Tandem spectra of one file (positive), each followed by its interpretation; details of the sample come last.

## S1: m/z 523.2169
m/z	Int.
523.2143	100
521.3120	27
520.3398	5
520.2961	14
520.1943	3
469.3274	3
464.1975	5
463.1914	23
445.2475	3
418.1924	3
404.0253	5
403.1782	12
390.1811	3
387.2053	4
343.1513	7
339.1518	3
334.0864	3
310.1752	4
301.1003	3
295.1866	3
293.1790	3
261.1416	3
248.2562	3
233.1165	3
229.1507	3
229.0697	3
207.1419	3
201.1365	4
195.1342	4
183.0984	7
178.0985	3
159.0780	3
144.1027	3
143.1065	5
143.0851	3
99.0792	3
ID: Tentative composition C24H36NaO11+. A better scan would help confirm this. RT = 3.6 min

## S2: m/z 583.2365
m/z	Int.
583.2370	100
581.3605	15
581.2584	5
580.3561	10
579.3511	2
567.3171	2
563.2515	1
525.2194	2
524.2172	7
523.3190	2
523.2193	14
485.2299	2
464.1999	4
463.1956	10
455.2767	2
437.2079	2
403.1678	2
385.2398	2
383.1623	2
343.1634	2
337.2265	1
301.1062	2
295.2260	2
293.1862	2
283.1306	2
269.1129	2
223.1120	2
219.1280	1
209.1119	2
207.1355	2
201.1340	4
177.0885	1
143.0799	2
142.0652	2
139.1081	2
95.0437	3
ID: Tentative composition C26H40NaO13+. A better scan would help confirm this. RT = 3.6 min.
Fragment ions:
583.2370 = C26H40NaO13+ precursor
523.2193 = C26H35O11+ (loss of H5NaO2)
485.2299 = C22H38NaO10+ (loss of C4H2O3)
437.2079 = C21H34NaO8+ (loss of C5H6O5)
403.1678 = C20H28NaO7+ (loss of C6H12O6)
383.1623 = C17H28NaO8+
269.1129 = C15H18NaO3+
223.1120 = C16H15O+
209.1119 = C10H18NaO3+
139.1081 = C7H16NaO+

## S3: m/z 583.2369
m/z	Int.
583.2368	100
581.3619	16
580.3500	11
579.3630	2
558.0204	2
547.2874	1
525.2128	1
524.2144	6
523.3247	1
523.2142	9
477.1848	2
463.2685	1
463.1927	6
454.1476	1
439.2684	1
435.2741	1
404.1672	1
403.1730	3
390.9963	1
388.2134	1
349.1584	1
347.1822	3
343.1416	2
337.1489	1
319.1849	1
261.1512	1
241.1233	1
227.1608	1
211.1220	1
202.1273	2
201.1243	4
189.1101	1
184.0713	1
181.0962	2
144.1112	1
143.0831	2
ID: Tentative composition C26H40NaO13+. A better scan would help confirm this. RT = 3.6 min

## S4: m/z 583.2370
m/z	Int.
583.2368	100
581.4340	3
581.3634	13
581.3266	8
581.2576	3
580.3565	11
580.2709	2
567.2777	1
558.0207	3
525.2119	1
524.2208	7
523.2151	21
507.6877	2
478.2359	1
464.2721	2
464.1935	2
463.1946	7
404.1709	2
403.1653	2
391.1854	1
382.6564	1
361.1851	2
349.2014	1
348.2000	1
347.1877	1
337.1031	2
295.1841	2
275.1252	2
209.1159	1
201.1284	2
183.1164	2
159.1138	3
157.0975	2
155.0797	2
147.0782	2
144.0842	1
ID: Tentative composition C26H40NaO13+. A better scan would help confirm this. RT = 3.6 min

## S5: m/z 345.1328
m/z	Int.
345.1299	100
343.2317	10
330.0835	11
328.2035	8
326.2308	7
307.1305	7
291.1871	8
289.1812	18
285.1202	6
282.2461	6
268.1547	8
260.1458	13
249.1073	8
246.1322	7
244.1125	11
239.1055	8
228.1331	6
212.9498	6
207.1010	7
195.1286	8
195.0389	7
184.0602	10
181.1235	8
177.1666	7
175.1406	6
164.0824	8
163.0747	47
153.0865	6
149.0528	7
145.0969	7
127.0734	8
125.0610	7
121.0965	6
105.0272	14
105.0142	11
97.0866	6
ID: Tentative composition C17H22NaO6+. A better scan would help confirm this. RT = 3.6 min

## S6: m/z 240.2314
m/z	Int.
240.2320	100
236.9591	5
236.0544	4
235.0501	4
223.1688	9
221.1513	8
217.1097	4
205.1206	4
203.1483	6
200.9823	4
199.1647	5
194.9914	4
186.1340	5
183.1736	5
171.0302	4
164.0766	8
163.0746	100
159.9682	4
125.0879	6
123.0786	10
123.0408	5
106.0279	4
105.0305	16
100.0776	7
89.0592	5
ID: Tentative composition C15H30NO+. May be an in-source fragment. Much of the strong signal is not assigned to this ion. RT = 3.7 min

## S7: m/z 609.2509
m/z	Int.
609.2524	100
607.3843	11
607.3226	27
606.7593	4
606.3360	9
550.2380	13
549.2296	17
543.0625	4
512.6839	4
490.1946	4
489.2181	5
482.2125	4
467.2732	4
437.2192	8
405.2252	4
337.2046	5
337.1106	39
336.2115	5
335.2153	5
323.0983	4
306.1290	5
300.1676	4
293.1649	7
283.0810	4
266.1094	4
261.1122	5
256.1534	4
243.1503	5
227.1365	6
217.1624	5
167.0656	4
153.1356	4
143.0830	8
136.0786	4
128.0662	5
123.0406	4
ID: Tentative composition C28H42NaO13+. A better scan would help confirm this. RT = 3.7 min.
Fragment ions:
609.2524 = C28H42NaO13+ precursor
437.2192 = C23H33O8+ (loss of C5H9NaO5)
335.2153 = C18H32NaO4+
323.0983 = C12H19O10+
283.0810 = C13H15O7+
261.1122 = C15H17O4+
167.0656 = C7H12NaO3+
123.0406 = C5H8NaO2+

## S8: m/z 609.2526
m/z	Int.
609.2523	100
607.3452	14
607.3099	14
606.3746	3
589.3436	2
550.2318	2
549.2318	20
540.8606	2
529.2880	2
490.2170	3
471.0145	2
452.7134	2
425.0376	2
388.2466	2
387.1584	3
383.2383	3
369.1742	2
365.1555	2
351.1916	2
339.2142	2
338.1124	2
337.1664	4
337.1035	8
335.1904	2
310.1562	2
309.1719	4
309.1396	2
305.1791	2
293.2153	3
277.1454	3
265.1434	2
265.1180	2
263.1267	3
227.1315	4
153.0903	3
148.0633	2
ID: Tentative composition C28H42NaO13+. A better scan would help confirm this. RT = 3.7 min

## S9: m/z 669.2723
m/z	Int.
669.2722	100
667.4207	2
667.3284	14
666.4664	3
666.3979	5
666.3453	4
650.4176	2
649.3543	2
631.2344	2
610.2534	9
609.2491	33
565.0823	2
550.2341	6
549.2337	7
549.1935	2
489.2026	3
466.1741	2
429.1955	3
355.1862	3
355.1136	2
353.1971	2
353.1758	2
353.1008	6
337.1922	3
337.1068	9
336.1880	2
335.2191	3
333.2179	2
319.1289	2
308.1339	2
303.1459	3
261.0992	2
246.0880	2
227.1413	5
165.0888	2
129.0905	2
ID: Neutral losses: C2H4O2 to 609.2491, C6H12O6 to 489.2026. RT = 3.7 min

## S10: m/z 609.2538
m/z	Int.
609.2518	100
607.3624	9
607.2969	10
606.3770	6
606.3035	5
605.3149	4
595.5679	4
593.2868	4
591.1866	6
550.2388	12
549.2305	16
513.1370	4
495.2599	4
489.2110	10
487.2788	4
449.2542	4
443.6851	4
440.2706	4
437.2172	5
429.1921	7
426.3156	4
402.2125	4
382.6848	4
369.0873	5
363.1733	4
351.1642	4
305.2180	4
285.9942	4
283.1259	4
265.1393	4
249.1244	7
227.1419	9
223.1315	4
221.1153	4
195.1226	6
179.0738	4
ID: Tentative composition C28H42NaO13+. A better scan would help confirm this. RT = 3.7 min.
Fragment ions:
609.2518 = C28H42NaO13+ precursor
495.2599 = C26H39O9+ (loss of C2H3NaO4)
449.2542 = C25H37O7+ (loss of C3H5NaO6)
429.1921 = C17H33O12+ (loss of C11H9NaO)
363.1733 = C18H28NaO6+
265.1393 = C13H22NaO4+
195.1226 = C8H19O5+

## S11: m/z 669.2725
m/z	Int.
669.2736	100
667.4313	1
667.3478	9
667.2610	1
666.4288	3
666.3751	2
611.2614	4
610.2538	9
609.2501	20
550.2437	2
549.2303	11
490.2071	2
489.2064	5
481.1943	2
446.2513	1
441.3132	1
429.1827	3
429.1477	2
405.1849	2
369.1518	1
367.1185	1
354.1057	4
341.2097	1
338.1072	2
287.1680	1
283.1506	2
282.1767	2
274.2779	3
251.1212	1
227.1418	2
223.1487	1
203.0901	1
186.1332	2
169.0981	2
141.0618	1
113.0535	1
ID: Neutral losses: C2H4O2 to 609.2501, C6H12O6 to 489.2064. RT = 3.8 min

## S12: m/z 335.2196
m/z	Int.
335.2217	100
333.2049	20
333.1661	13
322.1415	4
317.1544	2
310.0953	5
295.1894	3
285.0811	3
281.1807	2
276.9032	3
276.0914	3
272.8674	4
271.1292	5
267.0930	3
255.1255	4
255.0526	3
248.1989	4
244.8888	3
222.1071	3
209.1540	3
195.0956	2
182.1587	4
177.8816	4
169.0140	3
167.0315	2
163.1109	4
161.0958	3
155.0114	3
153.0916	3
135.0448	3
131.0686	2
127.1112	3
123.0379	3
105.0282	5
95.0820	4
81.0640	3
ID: Tentative composition C20H31O4+. A better scan would help confirm this. RT = 3.8 min

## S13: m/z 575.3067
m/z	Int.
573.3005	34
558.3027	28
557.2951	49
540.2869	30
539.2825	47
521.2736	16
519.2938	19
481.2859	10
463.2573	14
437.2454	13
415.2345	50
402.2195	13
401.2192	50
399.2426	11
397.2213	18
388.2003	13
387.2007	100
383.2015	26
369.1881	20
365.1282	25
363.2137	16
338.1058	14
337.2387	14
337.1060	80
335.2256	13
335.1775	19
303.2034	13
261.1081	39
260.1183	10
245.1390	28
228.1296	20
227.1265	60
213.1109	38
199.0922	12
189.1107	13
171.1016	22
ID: Tentative composition C28H47O12+. RT = 3.8 min.
Fragment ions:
557.2951 = C28H45O11+ (loss of H2O)
539.2825 = C28H43O10+ (loss of 2 H2O)
521.2736 = C28H41O9+ (loss of 3 H2O)
415.2345 = C21H35O8+ (loss of C7H12O4)
401.2192 = C20H33O8+ (loss of C8H14O4)
397.2213 = C21H33O7+ (loss of C7H14O5)
387.2007 = C19H31O8+ (loss of C9H16O4)
383.2015 = C20H31O7+ (loss of C8H16O5)
369.1881 = C19H29O7+
363.2137 = C21H31O5+
337.2387 = C20H33O4+
245.1390 = C12H21O5+
227.1265 = C12H19O4+
213.1109 = C11H17O4+
189.1107 = C9H17O4+
171.1016 = C9H15O3+

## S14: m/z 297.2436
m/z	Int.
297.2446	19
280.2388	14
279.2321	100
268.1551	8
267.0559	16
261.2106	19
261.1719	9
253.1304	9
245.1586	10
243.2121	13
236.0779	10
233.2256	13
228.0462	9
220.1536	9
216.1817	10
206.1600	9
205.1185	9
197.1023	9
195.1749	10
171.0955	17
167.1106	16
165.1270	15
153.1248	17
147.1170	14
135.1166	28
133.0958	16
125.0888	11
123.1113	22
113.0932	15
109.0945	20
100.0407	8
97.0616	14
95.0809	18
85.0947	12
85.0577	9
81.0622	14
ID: Tentative composition C18H33O3+. RT = 3.8 min

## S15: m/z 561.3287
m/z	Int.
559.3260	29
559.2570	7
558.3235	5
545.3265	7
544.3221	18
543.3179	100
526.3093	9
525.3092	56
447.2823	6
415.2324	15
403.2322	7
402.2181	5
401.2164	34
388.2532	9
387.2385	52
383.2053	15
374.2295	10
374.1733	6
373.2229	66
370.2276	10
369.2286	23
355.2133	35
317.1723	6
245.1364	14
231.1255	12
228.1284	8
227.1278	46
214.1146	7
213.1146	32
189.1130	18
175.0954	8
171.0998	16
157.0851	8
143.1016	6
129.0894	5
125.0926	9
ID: Ranked ion formulas (unconfirmed): C29H45N4O7+ (score 0.19, explains 95%); C34H45N2O5+ (score 0.08, explains 92%). Neutral losses: H2O to 543.3179, 2 H2O to 525.3092. RT = 3.8 min

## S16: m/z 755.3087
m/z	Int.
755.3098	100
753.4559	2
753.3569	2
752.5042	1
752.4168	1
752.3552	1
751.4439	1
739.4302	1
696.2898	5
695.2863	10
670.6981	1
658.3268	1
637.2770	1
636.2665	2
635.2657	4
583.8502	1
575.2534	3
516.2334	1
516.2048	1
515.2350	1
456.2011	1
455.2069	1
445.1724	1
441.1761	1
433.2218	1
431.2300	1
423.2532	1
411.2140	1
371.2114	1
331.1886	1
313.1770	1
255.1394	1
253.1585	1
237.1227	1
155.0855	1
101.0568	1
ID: Tentative composition C34H52NaO17+. RT = 3.8 min.
Fragment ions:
755.3098 = C34H52NaO17+ precursor
695.2863 = C32H48NaO15+ (loss of C2H4O2)
515.2350 = C21H39O14+
445.1724 = C20H29O11+
441.1761 = C21H29O10+
431.2300 = C21H35O9+
255.1394 = C17H19O2+
253.1585 = C18H21O+
237.1227 = C15H18NaO+
155.0855 = C12H11+

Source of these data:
Species: Homo sapiens
MS platform: maXis
Sample: material: skin; clinical group: healthy
Project: DrugMetabolism
MassIVE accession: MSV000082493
